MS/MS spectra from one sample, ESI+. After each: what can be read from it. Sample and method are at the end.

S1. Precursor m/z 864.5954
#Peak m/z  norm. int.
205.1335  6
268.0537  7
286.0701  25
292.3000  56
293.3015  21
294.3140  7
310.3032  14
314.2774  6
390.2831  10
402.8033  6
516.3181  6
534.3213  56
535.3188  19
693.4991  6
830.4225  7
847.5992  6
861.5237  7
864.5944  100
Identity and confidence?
Tentative composition C45H87NO12P+. Eluted at 716 s.

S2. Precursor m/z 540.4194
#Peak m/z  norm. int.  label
142.0268  100  C2H9NO4P+
397.3844  5
435.2257  5
509.2872  6
537.2830  38
538.2860  20
538.4024  4
540.4142  8  precursor
Identity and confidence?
Tentatively CCC(CCC(C)C1CCC2C3CCC4CC(OP(=O)(O)OCCN)CCC4(C)C3CCC12C)C(C)C (C31H58NO4P, [M+H]+). Estimated probability 0.57. Eluted at 613 s.
Structure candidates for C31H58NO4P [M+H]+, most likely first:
  CCC(CCC(C)C1CCC2C3CCC4CC(OP(=O)(O)OCCN)CCC4(C)C3CCC12C)C(C)C, p=0.57
  other, p=0.43

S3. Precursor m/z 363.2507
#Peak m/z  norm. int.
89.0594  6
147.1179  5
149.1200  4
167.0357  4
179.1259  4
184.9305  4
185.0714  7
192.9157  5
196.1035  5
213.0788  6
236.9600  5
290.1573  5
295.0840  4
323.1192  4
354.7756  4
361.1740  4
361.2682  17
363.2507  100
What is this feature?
Low-mass fragments fit 89.0594 C4H9O2+. Possible markers: 89.0594 (polyethylene glycol unit). Eluted at 596 s.

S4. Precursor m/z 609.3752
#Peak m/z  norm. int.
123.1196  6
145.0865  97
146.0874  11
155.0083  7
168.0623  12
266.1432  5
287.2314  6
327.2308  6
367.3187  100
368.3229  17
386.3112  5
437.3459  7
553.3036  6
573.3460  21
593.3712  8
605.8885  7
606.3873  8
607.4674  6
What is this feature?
Tentative composition C30H58O10P+. Eluted at 619 s.

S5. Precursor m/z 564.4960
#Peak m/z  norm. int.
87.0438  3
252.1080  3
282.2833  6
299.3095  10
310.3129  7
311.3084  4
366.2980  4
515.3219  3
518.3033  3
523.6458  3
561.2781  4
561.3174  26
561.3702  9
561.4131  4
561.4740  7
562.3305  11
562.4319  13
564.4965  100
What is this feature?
Tentative composition C33H67NNaO4+. This ion alone may not settle the call. Eluted at 757 s.

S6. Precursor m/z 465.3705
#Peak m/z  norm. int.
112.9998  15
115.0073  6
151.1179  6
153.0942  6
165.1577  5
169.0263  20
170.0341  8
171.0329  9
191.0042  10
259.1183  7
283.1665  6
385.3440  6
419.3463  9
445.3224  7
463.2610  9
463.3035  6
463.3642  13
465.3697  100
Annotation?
Tentatively Betulin, C=C(C)C1CCC2(CO)CCC3(C)C(CCC4C5(C)CCC(O)C(C)(C)C5CCC43C)C12 (C30H50O2, [M+Na]+). Eluted at 673 s.

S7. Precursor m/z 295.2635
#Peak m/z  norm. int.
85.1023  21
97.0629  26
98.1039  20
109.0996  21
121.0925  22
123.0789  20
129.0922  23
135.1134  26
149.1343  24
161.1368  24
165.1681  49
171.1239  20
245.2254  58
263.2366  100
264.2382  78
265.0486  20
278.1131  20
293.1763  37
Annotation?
Neutral losses: CH4O to 263.2366. Eluted at 665 s.

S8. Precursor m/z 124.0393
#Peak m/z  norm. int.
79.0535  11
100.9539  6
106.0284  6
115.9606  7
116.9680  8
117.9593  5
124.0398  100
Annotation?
Ion C6H6NO2+, likely [M+H]+ of C6H5NO2; structure open. Eluted at 641 s.

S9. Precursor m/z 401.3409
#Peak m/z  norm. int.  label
97.1033  7
137.0602  100  C8H9O2+
138.0637  13
149.0946  8
151.0782  14
163.0745  8  C10H11O2+
165.0909  6  C10H13O2+
177.0907  18  C11H13O2+
178.0947  7
191.1066  20  C12H15O2+
275.1991  4
371.2461  4
399.2442  5
399.2632  6
399.3137  27
399.3693  6
401.3416  18  precursor
Annotation?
Ion C27H45O2+, likely [M+H]+ of C27H44O2; structure open. A better scan would help confirm this. Estimated probability 0.75. Eluted at 596 s.
Structure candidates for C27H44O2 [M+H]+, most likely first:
  2,8-dimethyl-2-(4,8,12-trimethyltridecyl)chromen-6-ol, Cc1cc(O)cc2c1OC(C)(CCCC(C)CCCC(C)CCCC(C)C)C=C2, p=0.06
  CC(=CCCC(C)CCCC1(C)CCc2cc(O)cc(C)c2O1)CCCC(C)C, p=0.04
  other, p=0.90

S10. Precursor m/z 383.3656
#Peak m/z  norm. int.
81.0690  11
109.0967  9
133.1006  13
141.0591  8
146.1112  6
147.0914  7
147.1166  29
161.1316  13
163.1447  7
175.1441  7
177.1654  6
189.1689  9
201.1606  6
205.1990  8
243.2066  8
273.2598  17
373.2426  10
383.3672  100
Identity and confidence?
Tentative composition C28H47+. A better scan would help confirm this. Eluted at 640 s.

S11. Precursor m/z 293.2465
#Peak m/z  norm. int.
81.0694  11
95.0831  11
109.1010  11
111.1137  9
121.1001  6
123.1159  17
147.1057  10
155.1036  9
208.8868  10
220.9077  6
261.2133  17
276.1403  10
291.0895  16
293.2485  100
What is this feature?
Tentative composition C19H33O2+. A better scan would help confirm this. Eluted at 630 s.

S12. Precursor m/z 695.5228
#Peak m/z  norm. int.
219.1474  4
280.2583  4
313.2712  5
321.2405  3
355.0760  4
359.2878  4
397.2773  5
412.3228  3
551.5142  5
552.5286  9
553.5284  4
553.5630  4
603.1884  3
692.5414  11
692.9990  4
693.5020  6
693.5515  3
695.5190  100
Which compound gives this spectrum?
Tentative composition C42H72NaO6+. This ion alone may not settle the call. Eluted at 712 s.

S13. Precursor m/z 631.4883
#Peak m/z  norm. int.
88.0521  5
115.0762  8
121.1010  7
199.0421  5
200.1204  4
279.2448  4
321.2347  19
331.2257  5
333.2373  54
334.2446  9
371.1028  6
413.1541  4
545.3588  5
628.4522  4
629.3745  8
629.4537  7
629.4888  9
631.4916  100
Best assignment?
Low-mass fragments fit 121.1010 C9H13+. Eluted at 690 s.

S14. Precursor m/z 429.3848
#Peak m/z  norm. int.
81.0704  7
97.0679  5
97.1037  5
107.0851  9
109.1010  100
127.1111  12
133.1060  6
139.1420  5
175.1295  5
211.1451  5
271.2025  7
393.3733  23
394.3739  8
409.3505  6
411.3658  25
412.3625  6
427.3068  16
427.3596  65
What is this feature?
Low-mass fragments fit 109.1010 C8H13+, 107.0851 C8H11+, 81.0704 C6H9+. Eluted at 681 s.

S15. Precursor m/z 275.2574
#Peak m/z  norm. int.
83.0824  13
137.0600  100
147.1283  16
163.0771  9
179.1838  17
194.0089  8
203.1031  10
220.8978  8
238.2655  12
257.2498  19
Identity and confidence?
Candidate ion formulas, none certain: C16H35O3+, score 0.44. Eluted at 600 s.

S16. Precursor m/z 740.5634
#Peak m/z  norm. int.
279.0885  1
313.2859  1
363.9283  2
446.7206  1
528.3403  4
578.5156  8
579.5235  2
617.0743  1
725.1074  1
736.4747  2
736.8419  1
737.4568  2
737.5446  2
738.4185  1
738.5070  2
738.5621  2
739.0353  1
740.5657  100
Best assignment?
Composition C40H79NNaO9+; not identified further. This ion alone may not settle the call. Eluted at 711 s.

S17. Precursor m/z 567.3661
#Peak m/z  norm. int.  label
87.0423  9
115.0777  8
145.0867  100  C7H13O3+
146.0899  15
155.0103  8  C3H8O5P+
161.0095  5
225.0582  8
280.0055  7
281.0769  15
282.0783  5
384.3783  8
497.3205  8
547.6896  5
549.3572  23
550.3608  7
563.3626  5
565.3476  9
565.5810  5
Best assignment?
Tentative composition C28H56O9P+. Estimated probability 0.71. Eluted at 640 s.

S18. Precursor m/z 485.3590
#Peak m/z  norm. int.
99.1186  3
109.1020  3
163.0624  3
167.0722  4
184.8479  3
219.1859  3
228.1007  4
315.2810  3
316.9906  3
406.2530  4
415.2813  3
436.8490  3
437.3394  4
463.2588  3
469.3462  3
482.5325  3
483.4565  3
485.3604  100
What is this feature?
Tentative composition C29H50NaO4+. This ion alone may not settle the call. Eluted at 696 s.

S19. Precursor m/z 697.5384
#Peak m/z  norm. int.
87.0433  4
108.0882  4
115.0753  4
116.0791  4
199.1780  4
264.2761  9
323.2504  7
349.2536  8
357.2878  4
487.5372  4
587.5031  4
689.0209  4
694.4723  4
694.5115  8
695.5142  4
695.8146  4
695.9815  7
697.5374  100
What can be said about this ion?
Tentative composition C42H74NaO6+. This ion alone may not settle the call. Eluted at 736 s.

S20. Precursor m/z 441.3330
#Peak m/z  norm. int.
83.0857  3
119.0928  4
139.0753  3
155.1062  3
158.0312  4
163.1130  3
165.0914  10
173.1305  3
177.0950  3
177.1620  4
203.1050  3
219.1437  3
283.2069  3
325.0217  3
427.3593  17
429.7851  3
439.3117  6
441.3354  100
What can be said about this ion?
Low-mass fragments fit 165.0914 C10H13O2+, 83.0857 C6H11+. Eluted at 601 s.

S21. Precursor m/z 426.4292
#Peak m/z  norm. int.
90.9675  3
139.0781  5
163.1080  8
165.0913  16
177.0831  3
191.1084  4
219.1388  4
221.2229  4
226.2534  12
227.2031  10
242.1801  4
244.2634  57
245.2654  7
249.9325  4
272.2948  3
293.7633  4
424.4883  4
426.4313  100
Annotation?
Candidate ion formulas, none certain: C27H56NO2+, score 0.33. Low-mass fragments fit 165.0913 C10H13O2+, 163.1080 C6H15N2O3+. Eluted at 751 s.

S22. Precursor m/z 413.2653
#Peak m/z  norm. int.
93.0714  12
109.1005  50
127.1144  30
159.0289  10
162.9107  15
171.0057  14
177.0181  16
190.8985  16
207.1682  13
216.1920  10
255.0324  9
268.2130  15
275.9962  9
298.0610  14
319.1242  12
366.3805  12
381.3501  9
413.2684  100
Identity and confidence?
Tentative composition C24H38NaO4+. A better scan would help confirm this. Eluted at 685 s.

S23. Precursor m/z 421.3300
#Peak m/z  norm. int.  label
122.9989  10
123.0443  94  C7H7O2+
124.0489  7
155.0067  8
163.1540  6
169.1273  6
224.0308  6
229.1924  7
252.1549  6
341.1830  6
361.3068  20
389.2304  8
389.3050  100  C25H41O3+ loss of CH4O
390.3085  28
403.3582  18
419.2820  8
419.3534  6
421.3302  89  precursor
Identity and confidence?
Ion C26H45O4+, likely [M+H]+ of C26H44O4; structure open. A better scan would help confirm this. Estimated probability 0.71. Eluted at 618 s.

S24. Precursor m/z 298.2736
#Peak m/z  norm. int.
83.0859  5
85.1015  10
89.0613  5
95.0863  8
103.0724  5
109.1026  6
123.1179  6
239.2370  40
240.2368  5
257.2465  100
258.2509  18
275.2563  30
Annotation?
Composition C18H36NO2+; not identified further. Eluted at 602 s.

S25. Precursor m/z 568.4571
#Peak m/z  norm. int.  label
145.0870  4
169.0880  13  C12H11N+•
281.0728  3
298.3109  66  C19H40NO+
299.3158  9
300.3102  3
568.4575  100  precursor
What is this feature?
Tentative composition C33H62NO6+. Estimated probability 0.57. Eluted at 596 s.

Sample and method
Sample origin: Mus musculus
Acquired on: maXis
Study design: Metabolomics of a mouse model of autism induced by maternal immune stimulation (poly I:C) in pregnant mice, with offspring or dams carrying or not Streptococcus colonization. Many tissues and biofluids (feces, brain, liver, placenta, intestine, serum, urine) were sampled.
Treatment: poly I:C, no Streptococcus
Material: cecum
Data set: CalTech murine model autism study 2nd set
